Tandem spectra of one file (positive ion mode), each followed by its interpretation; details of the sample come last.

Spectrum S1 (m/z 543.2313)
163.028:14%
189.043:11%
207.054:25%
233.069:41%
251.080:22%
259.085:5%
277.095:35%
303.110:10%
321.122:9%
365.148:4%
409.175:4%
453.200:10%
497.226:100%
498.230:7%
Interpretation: Precursor loses CH2O2 to 497.226. Best ion formula, uncertain: C26H36N2NaO9+. This ion alone may not settle the call. (p = 0.68). Elutes at 2.7 min.

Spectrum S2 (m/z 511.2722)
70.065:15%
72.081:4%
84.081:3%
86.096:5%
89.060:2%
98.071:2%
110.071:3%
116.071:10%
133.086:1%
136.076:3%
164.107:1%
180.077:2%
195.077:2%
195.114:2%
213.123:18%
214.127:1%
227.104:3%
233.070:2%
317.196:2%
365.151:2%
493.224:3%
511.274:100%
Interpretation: Small ions: 116.071 C5H10NO2+, 86.096 C5H12N+, 70.065 C4H8N+. Commonly read as 86.096 (leucine or isoleucine immonium), 70.065 (proline immonium), though other structures fit. Elutes at 2.6 min.

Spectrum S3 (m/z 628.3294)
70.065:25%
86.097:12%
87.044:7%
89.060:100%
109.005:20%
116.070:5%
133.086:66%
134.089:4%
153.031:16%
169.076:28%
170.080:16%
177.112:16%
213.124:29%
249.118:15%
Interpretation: Small ions: 89.060 C4H9O2+, 86.097 C5H12N+, 70.065 C4H8N+. Commonly read as 89.060 (polyethylene glycol unit), 70.065 (proline immonium), though other structures fit. Elutes at 2.7 min.

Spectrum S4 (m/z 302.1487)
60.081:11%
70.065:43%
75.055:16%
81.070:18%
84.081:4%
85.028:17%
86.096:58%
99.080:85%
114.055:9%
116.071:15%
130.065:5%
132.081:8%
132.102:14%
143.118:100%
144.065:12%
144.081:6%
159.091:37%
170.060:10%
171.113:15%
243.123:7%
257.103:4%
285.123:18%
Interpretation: Precursor loses NH3 to 285.123. [M+H]+ of C16H19N3O3; a weak lead is trp-pro, NC(Cc1c[nH]c2ccccc12)C(=O)N1CCCC1C(=O)O or something close to it. This scan alone may not settle the call. (p = 0.63). Elutes at 2.6 min.
Structure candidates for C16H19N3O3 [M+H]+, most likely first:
trp-pro, NC(Cc1c[nH]c2ccccc12)C(=O)N1CCCC1C(=O)O 63%
none of these 37%

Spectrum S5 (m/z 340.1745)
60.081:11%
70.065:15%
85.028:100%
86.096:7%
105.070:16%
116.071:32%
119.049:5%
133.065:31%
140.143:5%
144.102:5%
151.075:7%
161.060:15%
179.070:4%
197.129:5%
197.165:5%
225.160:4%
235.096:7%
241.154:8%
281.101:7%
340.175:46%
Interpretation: A weak lead: CAR 10:4;O2, C17H25NO6, [M+H]+. (p = 0.59). Elutes at 2.6 min.

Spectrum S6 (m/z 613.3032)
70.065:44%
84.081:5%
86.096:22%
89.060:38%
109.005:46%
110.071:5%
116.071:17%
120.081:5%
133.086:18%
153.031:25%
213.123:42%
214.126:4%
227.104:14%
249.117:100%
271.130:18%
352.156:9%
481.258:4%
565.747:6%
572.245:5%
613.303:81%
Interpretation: Best ion formula, uncertain: C35H41N4O6+. This scan alone may not settle the call. Elutes at 2.7 min.

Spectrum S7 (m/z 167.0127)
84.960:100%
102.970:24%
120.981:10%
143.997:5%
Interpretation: Reads as inorganic or metal-containing ion. (p = 0.80). Elutes at 2.7 min.

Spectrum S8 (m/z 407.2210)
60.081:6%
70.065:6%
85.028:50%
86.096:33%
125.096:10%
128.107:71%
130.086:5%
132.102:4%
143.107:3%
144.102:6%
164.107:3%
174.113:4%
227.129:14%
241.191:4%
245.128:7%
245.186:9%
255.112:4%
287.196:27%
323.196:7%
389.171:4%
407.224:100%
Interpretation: Small ions: 128.107 C7H14NO+, 86.096 C5H12N+, 85.028 C4H5O2+. Commonly read as 86.096 (leucine or isoleucine immonium), 85.028 (the acylcarnitine marker), though other structures fit. Formula candidates: C18H35N2O6S+ (score 0.12, explains 87%). Elutes at 2.7 min.

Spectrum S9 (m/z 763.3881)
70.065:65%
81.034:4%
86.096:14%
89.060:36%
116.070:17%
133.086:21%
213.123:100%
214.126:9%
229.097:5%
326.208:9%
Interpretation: Small ions: 116.070 C5H10NO2+, 89.060 C4H9O2+, 70.065 C4H8N+. Commonly read as 89.060 (polyethylene glycol unit), 70.065 (proline immonium), though other structures fit. Elutes at 2.7 min.

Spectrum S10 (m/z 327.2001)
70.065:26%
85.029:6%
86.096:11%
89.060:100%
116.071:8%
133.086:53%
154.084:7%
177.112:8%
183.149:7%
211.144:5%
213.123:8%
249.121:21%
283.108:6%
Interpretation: Small ions: 89.060 C4H9O2+, 86.096 C5H12N+, 70.065 C4H8N+. Commonly read as 89.060 (polyethylene glycol unit), 70.065 (proline immonium), though other structures fit. Elutes at 2.6 min.

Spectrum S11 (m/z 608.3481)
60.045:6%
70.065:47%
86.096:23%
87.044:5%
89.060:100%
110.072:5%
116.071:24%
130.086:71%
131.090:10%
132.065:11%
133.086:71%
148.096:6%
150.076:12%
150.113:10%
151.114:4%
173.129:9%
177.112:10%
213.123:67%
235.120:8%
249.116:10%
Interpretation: Ion formula C25H54NO15+; adduct and structure open. Likely class: Organooxygen compounds. This scan alone may not settle the call. (p = 0.91). Elutes at 2.7 min.

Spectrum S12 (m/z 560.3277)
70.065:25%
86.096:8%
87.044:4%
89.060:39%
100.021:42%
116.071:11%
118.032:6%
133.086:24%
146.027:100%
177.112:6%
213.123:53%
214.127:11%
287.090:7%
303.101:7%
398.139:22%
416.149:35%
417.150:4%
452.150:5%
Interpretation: Best ion formula, uncertain: C24H50NO13+. This scan alone may not settle the call. Some main peaks are unassigned, so the spectrum may be mixed. Elutes at 2.6 min.

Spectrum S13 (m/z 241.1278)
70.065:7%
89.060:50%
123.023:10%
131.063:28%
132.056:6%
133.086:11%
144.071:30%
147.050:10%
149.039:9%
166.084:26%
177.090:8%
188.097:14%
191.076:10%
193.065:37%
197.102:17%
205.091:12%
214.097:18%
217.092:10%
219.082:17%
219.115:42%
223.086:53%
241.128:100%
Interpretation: Small ions: 89.060 C4H9O2+, 70.065 C4H8N+. Commonly read as 89.060 (polyethylene glycol unit), though other structures fit. Elutes at 2.7 min.

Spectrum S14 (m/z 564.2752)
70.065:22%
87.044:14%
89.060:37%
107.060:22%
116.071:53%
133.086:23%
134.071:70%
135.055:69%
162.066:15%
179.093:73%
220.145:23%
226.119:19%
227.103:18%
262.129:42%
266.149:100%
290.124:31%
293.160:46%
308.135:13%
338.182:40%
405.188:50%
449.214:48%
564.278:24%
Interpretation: Small ions: 134.071 C7H8N3+, 116.071 C5H10NO2+, 89.060 C4H9O2+. Commonly read as 89.060 (polyethylene glycol unit), though other structures fit. Elutes at 2.6 min.

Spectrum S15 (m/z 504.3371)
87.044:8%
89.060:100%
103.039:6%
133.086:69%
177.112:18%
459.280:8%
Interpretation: Tentatively CCOCCOCCOCCOCCOCCOCCOCCOCCOCCOCCO (C22H46O11, [M+NH4]+). Likely class: Organooxygen compounds. (p = 0.64). Elutes at 2.7 min.
Structure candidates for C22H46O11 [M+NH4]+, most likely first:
CCOCCOCCOCCOCCOCCOCCOCCOCCOCCOCCO 64%
OCCOCCOCCOCCOCCCCOCCOCCOCCOCCOCCO 3%
none of these 33%

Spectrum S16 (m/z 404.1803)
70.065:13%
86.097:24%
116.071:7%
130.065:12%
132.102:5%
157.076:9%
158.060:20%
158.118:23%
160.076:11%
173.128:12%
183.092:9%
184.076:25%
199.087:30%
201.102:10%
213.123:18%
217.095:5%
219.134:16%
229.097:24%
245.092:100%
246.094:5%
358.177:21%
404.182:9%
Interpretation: Precursor loses C8H13NO5 to 201.102. Ion C20H26N3O6+, likely [M+H]+ of C20H25N3O6; structure open. (p = 0.81). Elutes at 2.6 min.

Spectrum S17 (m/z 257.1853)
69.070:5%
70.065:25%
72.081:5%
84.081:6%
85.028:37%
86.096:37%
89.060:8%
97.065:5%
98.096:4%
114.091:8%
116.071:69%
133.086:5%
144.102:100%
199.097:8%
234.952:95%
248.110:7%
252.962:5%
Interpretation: Small ions: 144.102 C7H14NO2+, 116.071 C5H10NO2+, 85.028 C4H5O2+. Elutes at 2.6 min.

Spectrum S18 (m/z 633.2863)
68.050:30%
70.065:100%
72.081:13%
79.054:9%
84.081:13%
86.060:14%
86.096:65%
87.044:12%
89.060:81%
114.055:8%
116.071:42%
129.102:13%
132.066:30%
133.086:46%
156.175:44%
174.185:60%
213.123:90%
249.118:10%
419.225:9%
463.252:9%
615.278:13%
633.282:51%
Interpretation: Small ions: 89.060 C4H9O2+, 86.096 C5H12N+, 70.065 C4H8N+. Commonly read as 89.060 (polyethylene glycol unit), 86.096 (leucine or isoleucine immonium), 70.065 (proline immonium), though other structures fit. Formula candidates: C28H45N2O14+ (score 0.80, explains 94%). Elutes at 2.7 min.

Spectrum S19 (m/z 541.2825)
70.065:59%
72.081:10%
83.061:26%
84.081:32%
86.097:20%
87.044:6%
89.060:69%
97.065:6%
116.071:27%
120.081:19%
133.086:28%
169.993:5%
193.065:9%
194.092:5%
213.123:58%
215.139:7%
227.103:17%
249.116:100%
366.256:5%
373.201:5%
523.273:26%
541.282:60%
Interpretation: Precursor loses H2O to 523.273. Small ions: 89.060 C4H9O2+, 84.081 C5H10N+, 70.065 C4H8N+. Commonly read as 89.060 (polyethylene glycol unit), 84.081 (lysine or pipecolate immonium), 70.065 (proline immonium), though other structures fit. Elutes at 2.7 min.

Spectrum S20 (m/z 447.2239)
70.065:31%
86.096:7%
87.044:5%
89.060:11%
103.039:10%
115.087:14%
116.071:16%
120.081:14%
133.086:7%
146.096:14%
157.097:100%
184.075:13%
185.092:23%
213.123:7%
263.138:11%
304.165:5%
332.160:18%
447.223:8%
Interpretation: Ion C22H31N4O6+, likely [M+H]+ of C22H30N4O6; structure open. (p = 0.73). Elutes at 2.7 min.
Structure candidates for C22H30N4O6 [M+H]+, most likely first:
NC(CO)C(=O)N1CCCC1C(=O)NC(Cc1ccccc1)C(=O)N1CCCC1C(=O)O (in silico) 10%
O=C(NC(CO)C(=O)NC(Cc1ccccc1)C(=O)N1CCCC1C(=O)O)C1CCCN1 (in silico) 3%
none of these 87%

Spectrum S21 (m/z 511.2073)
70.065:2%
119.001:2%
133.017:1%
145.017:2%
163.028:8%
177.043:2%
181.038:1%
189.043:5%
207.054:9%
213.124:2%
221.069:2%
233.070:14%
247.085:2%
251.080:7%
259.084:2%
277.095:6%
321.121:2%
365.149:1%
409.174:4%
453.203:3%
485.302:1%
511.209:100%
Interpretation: Precursor loses C6H10O4 to 365.149. Small ions: 70.065 C4H8N+. Commonly read as 70.065 (proline immonium), though other structures fit. Elutes at 2.7 min.

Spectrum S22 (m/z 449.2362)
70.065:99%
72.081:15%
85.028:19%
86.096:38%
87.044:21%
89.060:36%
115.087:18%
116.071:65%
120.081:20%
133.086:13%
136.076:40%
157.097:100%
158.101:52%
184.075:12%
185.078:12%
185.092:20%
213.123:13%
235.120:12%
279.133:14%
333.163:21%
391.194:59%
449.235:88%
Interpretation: Small ions: 157.097 C7H13N2O2+, 116.071 C5H10NO2+, 70.065 C4H8N+. Commonly read as 70.065 (proline immonium), though other structures fit. Elutes at 2.7 min.

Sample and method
Source: Homo sapiens
Instrument: Q Exactive
Study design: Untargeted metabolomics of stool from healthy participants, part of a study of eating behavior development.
Run details: clinical group: healthy; material: stool; extract: ethanol-water (9:1); method: C18 RP-UHPLC, Q Exactive, positive mode
Project: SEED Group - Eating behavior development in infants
